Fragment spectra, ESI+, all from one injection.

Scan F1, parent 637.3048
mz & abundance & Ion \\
337.027 & 58 &  \\
393.092 & 68 &  \\
469.123 & 48 &  \\
525.175 & 130 &  \\
525.199 & 22 &  \\
581.241 & 529 & C29H43O8P2+ \\
637.303 & 999 & precursor \\
Result: Tentative composition C33H51O8P2+. Another ion of the same compound would help confirm this. Confidence 0.74. Retention time: 162 s.

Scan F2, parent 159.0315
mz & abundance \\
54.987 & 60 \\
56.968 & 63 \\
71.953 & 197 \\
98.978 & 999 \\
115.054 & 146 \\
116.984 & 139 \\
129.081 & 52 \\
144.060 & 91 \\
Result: Likely inorganic or metal-containing ion. Confidence 0.80. Retention time: 163 s.

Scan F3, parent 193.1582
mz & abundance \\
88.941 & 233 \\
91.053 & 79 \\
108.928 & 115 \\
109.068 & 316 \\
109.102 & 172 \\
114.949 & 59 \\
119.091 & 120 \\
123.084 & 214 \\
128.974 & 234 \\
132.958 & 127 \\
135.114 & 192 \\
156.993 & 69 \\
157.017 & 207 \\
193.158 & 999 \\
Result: Ion formula C13H21O+; adduct and structure open. Some main peaks are unassigned, so the spectrum may be mixed. Retention time: 163 s.

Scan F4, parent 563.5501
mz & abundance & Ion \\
247.242 & 65 & C18H31+ \\
265.251 & 91 &  \\
282.279 & 999 & C18H36NO+ \\
308.197 & 83 &  \\
374.243 & 81 &  \\
392.253 & 348 &  \\
563.549 & 286 & precursor \\
Result: Probably FA 18:1 amide, C18H35NO, as [2M+H]+. Another ion of the same compound would help confirm this. Confidence 0.76. Retention time: 165 s.

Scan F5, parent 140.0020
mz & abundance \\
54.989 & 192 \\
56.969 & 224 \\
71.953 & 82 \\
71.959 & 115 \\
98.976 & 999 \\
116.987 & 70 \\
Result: Likely inorganic or metal-containing ion. Confidence 0.80. Retention time: 173 s.

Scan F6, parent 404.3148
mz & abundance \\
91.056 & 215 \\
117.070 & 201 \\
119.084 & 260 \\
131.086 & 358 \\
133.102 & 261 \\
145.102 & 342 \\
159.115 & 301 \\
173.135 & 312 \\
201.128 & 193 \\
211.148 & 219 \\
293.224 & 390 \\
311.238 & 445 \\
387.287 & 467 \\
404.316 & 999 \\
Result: Ion formula C25H42NO3+; adduct and structure open. A better scan would help confirm this. Retention time: 175 s.

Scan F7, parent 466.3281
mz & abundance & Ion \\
294.315 & 338 & C20H40N+ \\
312.327 & 126 & C20H42NO+ \\
392.286 & 49 &  \\
423.283 & 21 &  \\
448.314 & 105 &  \\
466.327 & 999 & precursor \\
Result: Ion formula C23H49NO6P+; adduct and structure open. A better scan would help confirm this. Confidence 0.90. Retention time: 175 s.

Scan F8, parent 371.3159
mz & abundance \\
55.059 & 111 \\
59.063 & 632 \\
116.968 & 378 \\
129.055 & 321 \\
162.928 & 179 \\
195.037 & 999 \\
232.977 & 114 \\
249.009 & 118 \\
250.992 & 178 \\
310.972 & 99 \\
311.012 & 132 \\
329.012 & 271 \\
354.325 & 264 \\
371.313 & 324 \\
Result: Likely siloxane background ion. A better scan would help confirm this. Confidence 0.90. Retention time: 176 s.

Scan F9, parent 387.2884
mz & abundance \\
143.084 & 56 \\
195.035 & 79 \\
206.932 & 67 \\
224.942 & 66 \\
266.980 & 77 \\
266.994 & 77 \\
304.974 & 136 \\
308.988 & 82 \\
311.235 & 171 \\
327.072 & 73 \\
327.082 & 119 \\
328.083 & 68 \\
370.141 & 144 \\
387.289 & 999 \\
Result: Tentative composition C25H39O3+. Retention time: 176 s.

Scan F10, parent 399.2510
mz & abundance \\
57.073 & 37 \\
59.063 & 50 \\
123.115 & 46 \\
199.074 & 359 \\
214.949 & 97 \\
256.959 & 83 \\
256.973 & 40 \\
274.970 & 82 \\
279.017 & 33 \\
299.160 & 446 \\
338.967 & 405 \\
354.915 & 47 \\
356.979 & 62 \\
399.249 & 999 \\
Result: [M+H]+ of C18H39O7P: Tri(butoxyethyl)phosphate, CCCCOCCOP(=O)(OCCOCCCC)OCCOCCCC, or an isomer much like it. Retention time: 177 s.

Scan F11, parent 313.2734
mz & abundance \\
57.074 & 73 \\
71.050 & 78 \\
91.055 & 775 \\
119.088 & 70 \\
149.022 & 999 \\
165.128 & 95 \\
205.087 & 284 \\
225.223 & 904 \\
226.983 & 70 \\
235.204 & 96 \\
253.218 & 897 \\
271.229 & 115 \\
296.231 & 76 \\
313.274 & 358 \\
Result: By mass alone: 91.055 C7H7+. Often a marker: 91.055 (benzyl or tropylium); isomers are possible. Retention time: 183 s.

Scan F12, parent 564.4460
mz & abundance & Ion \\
309.279 & 999 & C20H37O2+ \\
370.387 & 72 &  \\
547.413 & 188 &  \\
564.446 & 690 & precursor \\
Result: [M+NH4]+ of C30H58O8; a weak lead is CCCCCCCCC=CCCCCCCCC(=O)OCCOCCOCCOCCOCCOCCO or something close to it. Class: Fatty Acyls. A better scan would help confirm this. Confidence 0.66. Retention time: 184 s.
Structure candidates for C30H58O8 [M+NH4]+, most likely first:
- CCCCCCCCC=CCCCCCCCC(=O)OCCOCCOCCOCCOCCOCCO, p=66%
- none of these, p=34%

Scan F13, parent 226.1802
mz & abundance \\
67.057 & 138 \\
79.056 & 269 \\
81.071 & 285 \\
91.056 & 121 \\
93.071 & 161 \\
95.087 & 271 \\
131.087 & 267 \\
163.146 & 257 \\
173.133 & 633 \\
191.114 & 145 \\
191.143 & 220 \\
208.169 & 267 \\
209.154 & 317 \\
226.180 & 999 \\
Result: Ion formula C13H24NO2+; adduct and structure open. A better scan would help confirm this. Retention time: 186 s.

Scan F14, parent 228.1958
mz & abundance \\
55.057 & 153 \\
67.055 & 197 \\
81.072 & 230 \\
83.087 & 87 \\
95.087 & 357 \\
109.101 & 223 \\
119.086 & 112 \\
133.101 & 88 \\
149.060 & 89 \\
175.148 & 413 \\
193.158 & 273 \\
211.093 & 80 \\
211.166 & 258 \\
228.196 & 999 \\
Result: Ion formula C13H26NO2+; adduct and structure open. Retention time: 186 s.

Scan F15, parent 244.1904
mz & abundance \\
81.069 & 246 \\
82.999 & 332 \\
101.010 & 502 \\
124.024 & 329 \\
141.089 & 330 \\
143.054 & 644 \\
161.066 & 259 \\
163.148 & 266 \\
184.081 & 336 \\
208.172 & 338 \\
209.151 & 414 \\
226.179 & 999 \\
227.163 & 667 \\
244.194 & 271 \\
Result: Ion formula C13H26NO3+; adduct and structure open. A better scan would help confirm this. Retention time: 187 s.

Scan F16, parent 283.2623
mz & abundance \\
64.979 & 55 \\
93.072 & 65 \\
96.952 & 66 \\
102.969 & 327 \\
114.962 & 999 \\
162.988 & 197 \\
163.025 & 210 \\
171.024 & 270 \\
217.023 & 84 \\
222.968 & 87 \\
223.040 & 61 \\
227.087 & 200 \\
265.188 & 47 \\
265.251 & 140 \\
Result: Tentative composition C18H35O2+. Some main peaks are unassigned, so the spectrum may be mixed. Retention time: 187 s.

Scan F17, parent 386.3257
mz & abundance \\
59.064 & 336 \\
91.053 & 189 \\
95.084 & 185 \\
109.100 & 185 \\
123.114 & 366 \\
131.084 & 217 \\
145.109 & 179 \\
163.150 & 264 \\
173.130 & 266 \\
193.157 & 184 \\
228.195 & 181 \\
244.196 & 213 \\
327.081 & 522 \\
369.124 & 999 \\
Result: Tentative composition C22H44NO4+. Retention time: 188 s.

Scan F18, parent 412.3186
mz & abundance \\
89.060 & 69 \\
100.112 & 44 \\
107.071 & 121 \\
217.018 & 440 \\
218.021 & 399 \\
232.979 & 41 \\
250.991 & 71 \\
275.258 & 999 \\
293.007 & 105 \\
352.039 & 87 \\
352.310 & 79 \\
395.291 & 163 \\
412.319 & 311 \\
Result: By mass alone: 107.071 C4H11O3+, 89.060 C4H9O2+. Retention time: 190 s.

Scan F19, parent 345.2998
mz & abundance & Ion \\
57.073 & 56 &  \\
71.087 & 72 &  \\
95.088 & 75 &  \\
253.253 & 268 & C17H33O+ \\
271.263 & 65 & C17H35O2+ \\
327.289 & 999 & C20H39O3+ \\
328.083 & 207 &  \\
345.302 & 243 & precursor \\
Result: A weak lead: MG 17:0, C20H40O4, [M+H]+. Confidence 0.62. Retention time: 191 s.

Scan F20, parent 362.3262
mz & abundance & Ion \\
57.072 & 54 &  \\
95.086 & 42 & C7H11+ \\
253.252 & 250 & C17H33O+ \\
271.263 & 59 & C17H35O2+ \\
327.289 & 999 & C20H39O3+ \\
345.300 & 529 & C20H41O4+ \\
362.327 & 75 & precursor \\
Result: Probably MG 17:0, C20H40O4, as [M+NH4]+. Confidence 0.83. Retention time: 191 s.

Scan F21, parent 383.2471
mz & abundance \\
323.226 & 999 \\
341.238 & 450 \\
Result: Losses from the precursor: C2H2O to 341.238, C2H4O2 to 323.226. Retention time: 192 s.

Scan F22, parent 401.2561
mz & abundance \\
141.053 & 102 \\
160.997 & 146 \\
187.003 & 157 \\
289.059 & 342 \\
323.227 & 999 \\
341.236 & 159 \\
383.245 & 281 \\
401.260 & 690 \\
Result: Losses from the precursor: H2O to 383.245, C2H4O2 to 341.236. Retention time: 194 s.

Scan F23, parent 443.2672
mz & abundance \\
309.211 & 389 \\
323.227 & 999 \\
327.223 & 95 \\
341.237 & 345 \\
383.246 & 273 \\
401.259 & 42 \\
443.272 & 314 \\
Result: Losses from the precursor: C2H4O2 to 383.246. Ranked ion formulas (unconfirmed): C21H39N4O4S+ 0.10. Retention time: 194 s.

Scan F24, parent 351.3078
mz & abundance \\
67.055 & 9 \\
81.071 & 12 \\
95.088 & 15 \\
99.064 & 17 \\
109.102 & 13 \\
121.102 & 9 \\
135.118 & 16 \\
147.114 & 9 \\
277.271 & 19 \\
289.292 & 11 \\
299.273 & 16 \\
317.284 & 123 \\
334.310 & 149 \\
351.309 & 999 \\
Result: By mass alone: 135.118 C10H15+, 121.102 C9H13+, 67.055 C5H7+. Retention time: 196 s.

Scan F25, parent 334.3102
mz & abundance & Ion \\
67.056 & 90 &  \\
81.070 & 115 & C6H9+ \\
95.087 & 126 &  \\
109.103 & 71 &  \\
123.115 & 61 &  \\
135.115 & 71 &  \\
145.101 & 41 & C11H13+ \\
149.133 & 48 & C11H17+ \\
212.204 & 56 &  \\
252.233 & 62 & C16H30NO+ \\
289.285 & 51 &  \\
299.273 & 75 & C22H35+ \\
317.283 & 636 & C22H37O+ \\
334.310 & 999 & precursor \\
Result: Ion formula C22H40NO+; adduct and structure open. A better scan would help confirm this. Confidence 0.94. Retention time: 199 s.

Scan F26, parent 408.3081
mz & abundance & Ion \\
81.019 & 165 & CH5O4+ \\
149.023 & 267 & C8H5O3+ \\
164.104 & 80 &  \\
178.120 & 99 &  \\
192.136 & 63 &  \\
206.150 & 130 &  \\
220.166 & 97 &  \\
221.175 & 776 & C11H25O4+ \\
250.177 & 999 &  \\
266.170 & 265 &  \\
294.170 & 65 & C16H24NO4+ \\
362.303 & 220 & C23H40NO2+ \\
391.288 & 87 &  \\
408.308 & 469 & precursor \\
Result: Tentative composition C24H42NO4+. A better scan would help confirm this. Confidence 0.83. Retention time: 200 s.

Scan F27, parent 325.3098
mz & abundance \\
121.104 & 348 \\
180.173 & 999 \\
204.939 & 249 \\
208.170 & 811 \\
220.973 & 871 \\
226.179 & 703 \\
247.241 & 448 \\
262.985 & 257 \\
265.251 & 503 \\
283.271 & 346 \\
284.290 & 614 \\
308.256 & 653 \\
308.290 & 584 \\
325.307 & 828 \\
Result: No annotation. Retention time: 204 s.

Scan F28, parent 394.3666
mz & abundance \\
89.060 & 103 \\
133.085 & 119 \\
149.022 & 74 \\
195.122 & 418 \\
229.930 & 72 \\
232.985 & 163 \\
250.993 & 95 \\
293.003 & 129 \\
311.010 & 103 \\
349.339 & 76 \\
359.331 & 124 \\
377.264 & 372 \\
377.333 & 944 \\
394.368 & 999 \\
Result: Tentative composition C25H48NO2+. A better scan would help confirm this. Some main peaks are unassigned, so the spectrum may be mixed. Retention time: 205 s.

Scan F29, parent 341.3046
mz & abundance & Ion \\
59.063 & 178 &  \\
95.087 & 100 &  \\
99.010 & 208 &  \\
117.018 & 165 &  \\
152.061 & 135 &  \\
158.995 & 87 &  \\
165.069 & 120 &  \\
245.228 & 136 &  \\
253.256 & 123 &  \\
263.234 & 151 &  \\
281.248 & 999 & C18H33O2+ \\
299.257 & 824 & C18H35O3+ \\
324.299 & 93 &  \\
341.300 & 779 &  \\
Result: Ion formula C21H41O3+; adduct and structure open. A better scan would help confirm this. Confidence 0.93. Retention time: 207 s.

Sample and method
Organism: Mus musculus
Health: diabetic
Material: Retina
Genotype: db/db diabetic
Method: positive ion mode
Dataset: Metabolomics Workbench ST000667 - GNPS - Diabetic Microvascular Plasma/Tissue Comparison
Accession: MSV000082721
